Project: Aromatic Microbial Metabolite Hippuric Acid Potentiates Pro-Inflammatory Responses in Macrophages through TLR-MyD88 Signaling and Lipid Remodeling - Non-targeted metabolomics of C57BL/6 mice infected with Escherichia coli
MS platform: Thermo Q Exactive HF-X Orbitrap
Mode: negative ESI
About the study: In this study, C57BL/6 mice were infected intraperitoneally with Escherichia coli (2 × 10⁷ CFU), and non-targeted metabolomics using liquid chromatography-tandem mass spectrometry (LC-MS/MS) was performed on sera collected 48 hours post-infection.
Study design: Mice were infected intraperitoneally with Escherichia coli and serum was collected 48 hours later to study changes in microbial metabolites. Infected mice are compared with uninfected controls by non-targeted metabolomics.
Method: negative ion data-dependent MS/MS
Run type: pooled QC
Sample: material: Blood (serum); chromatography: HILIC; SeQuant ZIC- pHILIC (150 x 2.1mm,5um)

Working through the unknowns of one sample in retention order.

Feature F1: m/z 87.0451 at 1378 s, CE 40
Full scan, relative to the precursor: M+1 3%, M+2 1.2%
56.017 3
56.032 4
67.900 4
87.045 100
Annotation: Ion formula probably C4H7O2-.

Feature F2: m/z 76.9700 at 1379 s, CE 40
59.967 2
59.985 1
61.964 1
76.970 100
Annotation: Reads as inorganic or metal-containing ion. This scan alone may not settle the call.

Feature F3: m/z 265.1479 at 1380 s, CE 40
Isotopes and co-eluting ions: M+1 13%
96.960 94 HO4S-
179.054 4
265.148 100 C12H25O4S- (precursor)
Annotation: Ion C12H25O4S-, likely [M-H]- of C12H26O4S; structure open. Likely class: Organic sulfuric acids and derivatives.
Structure candidates for C12H26O4S [M-H]-, most likely first: Dodecyl sulfate, CCCCCCCCCCCCOS(=O)(=O)O, p=30% | none of these, p=70%
